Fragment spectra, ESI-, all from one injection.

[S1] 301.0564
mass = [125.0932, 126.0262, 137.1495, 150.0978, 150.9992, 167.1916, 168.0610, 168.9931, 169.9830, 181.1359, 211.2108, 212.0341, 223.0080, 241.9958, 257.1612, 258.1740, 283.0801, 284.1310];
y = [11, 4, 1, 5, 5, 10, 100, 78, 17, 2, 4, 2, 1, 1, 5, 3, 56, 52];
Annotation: Ion formula C12H13O9-; adduct and structure open. A better scan would help confirm this. Some main peaks are unassigned, so the spectrum may be mixed. RT 1932 s. Collision energy 35.

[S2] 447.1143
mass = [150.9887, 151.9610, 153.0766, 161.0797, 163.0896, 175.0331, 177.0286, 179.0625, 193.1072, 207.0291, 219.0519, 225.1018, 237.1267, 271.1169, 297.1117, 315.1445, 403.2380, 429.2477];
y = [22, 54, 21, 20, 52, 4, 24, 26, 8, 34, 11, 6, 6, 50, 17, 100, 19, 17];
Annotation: Ion formula C18H23O13-; adduct and structure open. A better scan would help confirm this. RT 1933 s. Collision energy 35.

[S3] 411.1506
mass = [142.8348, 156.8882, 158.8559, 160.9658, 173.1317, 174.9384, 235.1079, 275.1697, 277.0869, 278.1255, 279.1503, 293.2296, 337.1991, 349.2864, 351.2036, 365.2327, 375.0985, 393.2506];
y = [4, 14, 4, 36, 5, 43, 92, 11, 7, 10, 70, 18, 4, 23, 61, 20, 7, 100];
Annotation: Ion formula C16H27O12-; adduct and structure open. A better scan would help confirm this. Some main peaks are unassigned, so the spectrum may be mixed. RT 1933 s. Collision energy 35.

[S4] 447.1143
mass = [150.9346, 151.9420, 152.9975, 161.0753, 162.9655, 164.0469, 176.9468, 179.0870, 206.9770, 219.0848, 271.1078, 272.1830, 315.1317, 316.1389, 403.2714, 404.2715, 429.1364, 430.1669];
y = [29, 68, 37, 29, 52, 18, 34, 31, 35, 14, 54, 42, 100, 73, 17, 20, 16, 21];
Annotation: Ion formula C18H23O13-; adduct and structure open. A better scan would help confirm this. Some main peaks are unassigned, so the spectrum may be mixed. RT 1934 s. Collision energy 35.

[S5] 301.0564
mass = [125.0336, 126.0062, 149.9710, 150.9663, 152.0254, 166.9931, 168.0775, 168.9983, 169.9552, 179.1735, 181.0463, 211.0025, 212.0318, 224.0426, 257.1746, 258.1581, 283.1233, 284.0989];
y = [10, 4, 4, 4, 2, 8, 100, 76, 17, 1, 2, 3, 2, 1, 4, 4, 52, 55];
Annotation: Ion formula C12H13O9-; adduct and structure open. A better scan would help confirm this. RT 1934 s. Collision energy 35.

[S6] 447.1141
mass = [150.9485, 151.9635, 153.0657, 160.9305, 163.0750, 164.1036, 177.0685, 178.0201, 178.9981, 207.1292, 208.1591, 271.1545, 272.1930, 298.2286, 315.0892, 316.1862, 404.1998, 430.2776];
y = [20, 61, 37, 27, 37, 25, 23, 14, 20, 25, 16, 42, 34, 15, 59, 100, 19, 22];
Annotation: Ion formula C18H23O13-; adduct and structure open. A better scan would help confirm this. Some main peaks are unassigned, so the spectrum may be mixed. RT 1935 s. Collision energy 35.

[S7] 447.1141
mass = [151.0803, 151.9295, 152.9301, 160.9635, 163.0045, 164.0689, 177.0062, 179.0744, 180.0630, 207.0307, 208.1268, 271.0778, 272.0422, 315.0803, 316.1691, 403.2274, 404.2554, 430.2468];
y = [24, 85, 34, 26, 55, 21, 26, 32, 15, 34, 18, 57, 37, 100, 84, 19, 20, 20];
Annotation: Ion formula C18H23O13-; adduct and structure open. A better scan would help confirm this. Some main peaks are unassigned, so the spectrum may be mixed. RT 1938 s. Collision energy 35.

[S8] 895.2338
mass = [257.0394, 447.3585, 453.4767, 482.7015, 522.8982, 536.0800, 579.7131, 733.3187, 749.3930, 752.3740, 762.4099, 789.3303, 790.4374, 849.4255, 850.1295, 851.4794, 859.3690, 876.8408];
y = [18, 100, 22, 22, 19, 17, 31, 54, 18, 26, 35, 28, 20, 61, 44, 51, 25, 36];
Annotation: Ion formula probably C36H47O26-. Another ion of the same compound would help confirm this. Some main peaks are unassigned, so the spectrum may be mixed. RT 1938 s. Collision energy 35.

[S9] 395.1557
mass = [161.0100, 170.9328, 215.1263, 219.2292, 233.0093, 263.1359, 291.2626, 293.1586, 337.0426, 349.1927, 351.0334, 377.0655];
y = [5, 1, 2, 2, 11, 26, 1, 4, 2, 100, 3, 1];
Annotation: Ion formula probably C16H27O11-. A better scan would help confirm this. Some main peaks are unassigned, so the spectrum may be mixed. RT 1939 s. Collision energy 35.

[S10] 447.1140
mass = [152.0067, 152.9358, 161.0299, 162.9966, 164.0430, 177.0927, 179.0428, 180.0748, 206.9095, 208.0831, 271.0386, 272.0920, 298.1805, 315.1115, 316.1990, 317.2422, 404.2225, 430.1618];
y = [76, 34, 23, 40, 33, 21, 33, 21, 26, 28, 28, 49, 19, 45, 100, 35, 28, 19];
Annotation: Ion formula C18H23O13-; adduct and structure open. A better scan would help confirm this. Some main peaks are unassigned, so the spectrum may be mixed. RT 1941 s. Collision energy 35.

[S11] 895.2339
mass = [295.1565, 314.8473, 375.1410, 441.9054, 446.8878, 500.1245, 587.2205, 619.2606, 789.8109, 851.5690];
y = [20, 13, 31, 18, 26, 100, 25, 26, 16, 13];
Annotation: Ion formula probably C36H47O26-. Another ion of the same compound would help confirm this. Confidence 0.71. RT 1941 s. Collision energy 35.
Annotated peaks: m/z 295.1565 C16H23O5- | m/z 587.2205 C23H39O17- | m/z 619.2606 C28H43O15-

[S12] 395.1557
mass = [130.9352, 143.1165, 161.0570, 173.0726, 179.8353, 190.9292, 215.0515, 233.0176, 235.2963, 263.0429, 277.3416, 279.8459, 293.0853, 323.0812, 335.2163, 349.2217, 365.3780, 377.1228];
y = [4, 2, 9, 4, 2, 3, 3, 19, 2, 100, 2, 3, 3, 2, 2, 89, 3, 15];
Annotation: Ion formula probably C16H27O11-. A better scan would help confirm this. Some main peaks are unassigned, so the spectrum may be mixed. RT 1941 s. Collision energy 35.

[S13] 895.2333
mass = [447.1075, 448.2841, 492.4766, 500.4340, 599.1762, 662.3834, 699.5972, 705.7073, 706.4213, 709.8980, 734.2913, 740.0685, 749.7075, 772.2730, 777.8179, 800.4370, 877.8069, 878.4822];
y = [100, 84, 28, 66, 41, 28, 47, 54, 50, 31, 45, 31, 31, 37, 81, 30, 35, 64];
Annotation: Ion formula probably C36H47O26-. Another ion of the same compound would help confirm this. Some main peaks are unassigned, so the spectrum may be mixed. RT 1943 s. Collision energy 35.

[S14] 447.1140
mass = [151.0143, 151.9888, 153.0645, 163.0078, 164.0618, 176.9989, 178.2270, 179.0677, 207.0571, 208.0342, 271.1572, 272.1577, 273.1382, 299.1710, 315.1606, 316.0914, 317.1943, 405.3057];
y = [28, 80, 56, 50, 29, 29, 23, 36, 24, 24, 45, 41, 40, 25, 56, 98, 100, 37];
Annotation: Ion formula C18H23O13-; adduct and structure open. A better scan would help confirm this. Some main peaks are unassigned, so the spectrum may be mixed. RT 1944 s. Collision energy 35.

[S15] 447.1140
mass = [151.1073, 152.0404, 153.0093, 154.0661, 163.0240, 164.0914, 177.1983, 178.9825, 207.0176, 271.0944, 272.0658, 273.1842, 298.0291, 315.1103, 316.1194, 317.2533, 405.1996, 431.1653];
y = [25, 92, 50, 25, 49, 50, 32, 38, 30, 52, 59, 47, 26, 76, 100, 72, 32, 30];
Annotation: Ion formula C18H23O13-; adduct and structure open. A better scan would help confirm this. Some main peaks are unassigned, so the spectrum may be mixed. RT 1945 s. Collision energy 35.

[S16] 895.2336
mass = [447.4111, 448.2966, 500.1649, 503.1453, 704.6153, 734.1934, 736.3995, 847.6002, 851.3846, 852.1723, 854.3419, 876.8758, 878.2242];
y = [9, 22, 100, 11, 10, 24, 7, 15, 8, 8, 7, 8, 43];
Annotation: Ion formula probably C36H47O26-. Another ion of the same compound would help confirm this. RT 1946 s. Collision energy 35.

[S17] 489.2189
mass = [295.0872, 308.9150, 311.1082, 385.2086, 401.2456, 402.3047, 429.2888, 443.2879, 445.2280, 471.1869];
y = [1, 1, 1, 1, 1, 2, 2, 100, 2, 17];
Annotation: Ion formula C25H29N8OS-; adduct and structure open. A better scan would help confirm this. Some main peaks are unassigned, so the spectrum may be mixed. RT 1946 s. Collision energy 35.

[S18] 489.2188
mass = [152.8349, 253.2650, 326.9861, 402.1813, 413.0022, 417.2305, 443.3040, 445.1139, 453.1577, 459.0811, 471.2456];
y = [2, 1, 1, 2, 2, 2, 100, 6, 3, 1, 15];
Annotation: Ion formula C25H29N8OS-; adduct and structure open. A better scan would help confirm this. Some main peaks are unassigned, so the spectrum may be mixed. RT 1948 s. Collision energy 35.

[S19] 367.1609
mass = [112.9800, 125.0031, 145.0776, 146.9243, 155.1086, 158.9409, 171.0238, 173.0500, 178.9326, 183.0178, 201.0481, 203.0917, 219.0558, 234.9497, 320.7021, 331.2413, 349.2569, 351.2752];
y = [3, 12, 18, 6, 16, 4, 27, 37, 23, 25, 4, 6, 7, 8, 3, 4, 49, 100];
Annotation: Ion formula probably C15H27O10-. Some main peaks are unassigned, so the spectrum may be mixed. RT 1948 s. Collision energy 35.

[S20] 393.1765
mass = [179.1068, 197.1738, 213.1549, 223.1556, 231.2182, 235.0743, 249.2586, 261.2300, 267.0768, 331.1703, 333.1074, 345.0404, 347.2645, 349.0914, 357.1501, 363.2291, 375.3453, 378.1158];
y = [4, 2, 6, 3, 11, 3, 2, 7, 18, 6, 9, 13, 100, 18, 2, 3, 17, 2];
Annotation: Ion formula probably C17H29O10-. A better scan would help confirm this. Some main peaks are unassigned, so the spectrum may be mixed. RT 1949 s. Collision energy 35.

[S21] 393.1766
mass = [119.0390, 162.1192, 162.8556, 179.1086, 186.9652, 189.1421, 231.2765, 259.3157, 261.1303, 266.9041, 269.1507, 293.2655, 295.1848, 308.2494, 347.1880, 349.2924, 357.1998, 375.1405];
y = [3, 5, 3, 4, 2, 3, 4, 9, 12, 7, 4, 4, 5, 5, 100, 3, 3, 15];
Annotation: Ion formula probably C17H29O10-. A better scan would help confirm this. Some main peaks are unassigned, so the spectrum may be mixed. RT 1952 s. Collision energy 35.

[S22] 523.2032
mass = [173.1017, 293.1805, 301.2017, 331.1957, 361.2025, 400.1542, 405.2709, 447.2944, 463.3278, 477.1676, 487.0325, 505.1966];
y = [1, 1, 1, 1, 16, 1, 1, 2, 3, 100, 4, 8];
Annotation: Ion formula C22H35O14-; adduct and structure open. A better scan would help confirm this. Some main peaks are unassigned, so the spectrum may be mixed. RT 1953 s. Collision energy 35.

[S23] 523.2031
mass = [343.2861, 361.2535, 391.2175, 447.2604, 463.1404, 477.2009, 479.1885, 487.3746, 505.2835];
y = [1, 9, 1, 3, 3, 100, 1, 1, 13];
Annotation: Ion formula C22H35O14-; adduct and structure open. A better scan would help confirm this. RT 1958 s. Collision energy 35.

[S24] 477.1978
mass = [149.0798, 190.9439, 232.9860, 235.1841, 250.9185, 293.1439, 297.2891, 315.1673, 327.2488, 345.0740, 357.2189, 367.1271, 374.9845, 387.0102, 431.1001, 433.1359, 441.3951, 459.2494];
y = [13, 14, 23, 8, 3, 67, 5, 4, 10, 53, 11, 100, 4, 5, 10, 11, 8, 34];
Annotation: Ion formula probably C21H33O12-. Another ion of the same compound would help confirm this. RT 1961 s. Collision energy 35.

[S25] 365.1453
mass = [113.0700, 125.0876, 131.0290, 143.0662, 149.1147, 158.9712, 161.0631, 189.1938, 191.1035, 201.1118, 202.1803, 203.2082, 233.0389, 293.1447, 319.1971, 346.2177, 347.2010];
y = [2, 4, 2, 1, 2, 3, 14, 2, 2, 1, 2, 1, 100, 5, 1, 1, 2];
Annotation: Ion formula C15H25O10-; adduct and structure open. A better scan would help confirm this. Some main peaks are unassigned, so the spectrum may be mixed. RT 1962 s. Collision energy 35.

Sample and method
Listed for the study as a whole: Petroselinum crispum, blank sample
MS platform: LTQ-FT (Thermo Fisher Scientific)
This injection: tissue: shoot; treatment: greenhouse grown, 34S labeled; organism: Petroselinum crispum
Title: LC-MS analysis of parsley
